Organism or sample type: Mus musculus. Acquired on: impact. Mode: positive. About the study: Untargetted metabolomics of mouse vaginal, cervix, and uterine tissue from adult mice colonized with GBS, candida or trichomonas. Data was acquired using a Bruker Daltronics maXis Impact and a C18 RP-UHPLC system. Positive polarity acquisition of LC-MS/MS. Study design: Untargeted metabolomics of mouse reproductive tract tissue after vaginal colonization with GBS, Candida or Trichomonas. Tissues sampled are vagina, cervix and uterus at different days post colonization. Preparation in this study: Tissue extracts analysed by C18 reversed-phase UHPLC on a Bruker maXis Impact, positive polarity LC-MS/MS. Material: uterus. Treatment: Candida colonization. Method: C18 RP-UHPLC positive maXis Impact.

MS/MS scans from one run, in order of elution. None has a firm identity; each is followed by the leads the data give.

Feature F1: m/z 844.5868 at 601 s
146.983;9 "C2H5NaO4P+"|184.074;30|185.075;3|186.125;3 "C11H17NNa+"|226.950;3|597.483;4|721.477;6 "C39H71NaO8P+"|723.515;3 "C45H72O5P+"|
780.555;13|781.554;5 "C46H79NaO6P+ (CH5NO2 lost)"|787.483;3|790.534;3 "C43H78NNaO8P+ (C4H6 lost)"|842.597;6|844.587;100 "precursor"
Interpretation: Ion formula probably C47H84NNaO8P+.

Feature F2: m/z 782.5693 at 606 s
86.097;6 "C5H12N+"|146.982;53 "C2H5NaO4P+"|164.994;4|184.074;100|185.076;4|575.504;11|576.508;4|577.520;9|
597.489;21|598.492;10|599.500;14 "C37H68NaO4+"|600.503;4|721.479;23|722.481;10|723.496;14 "C39H73NaO8P+ (C3H9N lost)"|724.501;7|
780.553;32|782.570;28 "precursor"
Interpretation: Ion formula probably C42H82NNaO8P+. Class: Glycerophospholipids.

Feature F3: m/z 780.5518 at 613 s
86.096;12 "C5H12N+"|146.983;73 "C2H5NaO4P+"|164.993;9 "C2H7NaO5P+"|184.074;100|478.327;3|575.504;12|576.506;8|577.517;11 "C35H70NaO4+"|
578.523;4|597.489;22|598.491;12|599.507;20 "C39H67O4+"|600.506;7|721.479;23 "C39H71NaO8P+ (C3H9N lost)"|722.477;12 "C38H70NNaO8P+ (C4H10 lost)"|723.495;23 "C39H73NaO8P+ (C3H7N lost)"|
724.506;9|780.551;42 "precursor"
Interpretation: Ion formula probably C42H80NNaO8P+. Class: Glycerophospholipids.

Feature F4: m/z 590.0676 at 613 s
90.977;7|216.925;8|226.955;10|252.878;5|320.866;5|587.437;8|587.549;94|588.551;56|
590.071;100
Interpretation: Reads as inorganic or metal-containing ion. This scan alone may not settle the call.

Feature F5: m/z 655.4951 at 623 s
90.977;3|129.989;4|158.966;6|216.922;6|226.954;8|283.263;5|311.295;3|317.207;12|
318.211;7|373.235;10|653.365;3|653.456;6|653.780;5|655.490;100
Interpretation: Ion formula probably C39H68NaO6+.

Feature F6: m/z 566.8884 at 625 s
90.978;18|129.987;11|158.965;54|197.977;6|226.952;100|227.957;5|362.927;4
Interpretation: Reads as inorganic or metal-containing ion.

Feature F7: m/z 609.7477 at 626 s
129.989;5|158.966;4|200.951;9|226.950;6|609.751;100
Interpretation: Reads as inorganic or metal-containing ion.

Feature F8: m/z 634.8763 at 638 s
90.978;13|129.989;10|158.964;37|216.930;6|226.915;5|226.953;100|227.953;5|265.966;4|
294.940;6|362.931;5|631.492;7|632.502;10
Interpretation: Reads as inorganic or metal-containing ion.

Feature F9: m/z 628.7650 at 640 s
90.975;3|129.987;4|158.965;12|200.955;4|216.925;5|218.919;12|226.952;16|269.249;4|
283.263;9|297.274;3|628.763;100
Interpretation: Reads as inorganic or metal-containing ion.

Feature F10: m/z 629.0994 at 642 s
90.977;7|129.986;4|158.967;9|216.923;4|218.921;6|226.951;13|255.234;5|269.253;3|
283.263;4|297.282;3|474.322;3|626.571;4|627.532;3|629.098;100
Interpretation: Reads as inorganic or metal-containing ion.

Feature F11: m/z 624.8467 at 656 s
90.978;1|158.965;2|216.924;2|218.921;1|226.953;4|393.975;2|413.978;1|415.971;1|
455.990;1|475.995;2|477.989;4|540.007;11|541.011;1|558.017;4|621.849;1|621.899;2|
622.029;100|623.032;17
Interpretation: Reads as inorganic or metal-containing ion. This scan alone may not settle the call.

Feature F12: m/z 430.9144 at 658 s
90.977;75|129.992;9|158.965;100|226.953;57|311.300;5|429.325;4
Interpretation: Likely salt cluster ion: C6H6O12Na7+.

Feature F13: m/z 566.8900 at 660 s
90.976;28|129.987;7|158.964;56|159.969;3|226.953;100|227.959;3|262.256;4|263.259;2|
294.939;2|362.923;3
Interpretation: Reads as inorganic or metal-containing ion.

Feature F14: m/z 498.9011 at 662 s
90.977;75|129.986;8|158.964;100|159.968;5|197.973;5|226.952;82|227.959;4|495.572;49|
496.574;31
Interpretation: Likely salt cluster ion: C7H3O10F6Na6+.

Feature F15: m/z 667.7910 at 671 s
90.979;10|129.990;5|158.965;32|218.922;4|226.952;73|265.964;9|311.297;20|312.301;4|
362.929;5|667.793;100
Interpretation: Reads as inorganic or metal-containing ion.

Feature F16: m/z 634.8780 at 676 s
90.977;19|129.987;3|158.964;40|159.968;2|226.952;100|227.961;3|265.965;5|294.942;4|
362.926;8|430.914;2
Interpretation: Reads as inorganic or metal-containing ion.

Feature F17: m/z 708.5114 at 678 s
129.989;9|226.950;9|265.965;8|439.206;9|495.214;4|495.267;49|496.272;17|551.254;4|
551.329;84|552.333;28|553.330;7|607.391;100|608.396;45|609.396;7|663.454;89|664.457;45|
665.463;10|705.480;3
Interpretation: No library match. Ranked ion formulas (unconfirmed): C37H76NO7P2+, score 0.12. Precursor loses C2H7N to 663.454.

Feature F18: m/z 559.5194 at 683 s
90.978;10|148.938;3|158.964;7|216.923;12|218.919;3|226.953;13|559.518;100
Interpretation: Reads as inorganic or metal-containing ion.

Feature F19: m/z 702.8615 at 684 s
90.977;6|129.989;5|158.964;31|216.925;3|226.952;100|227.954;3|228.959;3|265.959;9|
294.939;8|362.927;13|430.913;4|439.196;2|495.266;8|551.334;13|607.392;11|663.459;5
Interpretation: Likely salt cluster ion: C7H14O21P2Na9+. This scan alone may not settle the call.

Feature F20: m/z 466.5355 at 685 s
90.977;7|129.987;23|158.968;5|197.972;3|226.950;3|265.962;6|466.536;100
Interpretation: Reads as inorganic or metal-containing ion.

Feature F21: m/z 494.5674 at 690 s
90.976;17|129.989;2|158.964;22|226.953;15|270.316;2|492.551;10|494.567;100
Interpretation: Reads as inorganic or metal-containing ion. This scan alone may not settle the call.

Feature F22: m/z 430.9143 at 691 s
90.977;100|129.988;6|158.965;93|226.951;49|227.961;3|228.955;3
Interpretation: Likely salt cluster ion: C6H6O12Na7+.

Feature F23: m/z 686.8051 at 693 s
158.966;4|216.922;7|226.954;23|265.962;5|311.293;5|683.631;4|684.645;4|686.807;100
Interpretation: Reads as inorganic or metal-containing ion. This scan alone may not settle the call.

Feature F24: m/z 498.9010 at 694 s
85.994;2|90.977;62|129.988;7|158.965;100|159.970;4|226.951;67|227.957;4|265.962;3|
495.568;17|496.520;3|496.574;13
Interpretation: Likely salt cluster ion: C7H3O10F6Na6+.

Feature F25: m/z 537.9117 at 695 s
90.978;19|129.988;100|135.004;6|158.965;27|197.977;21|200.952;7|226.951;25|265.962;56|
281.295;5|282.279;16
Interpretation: Reads as inorganic or metal-containing ion.
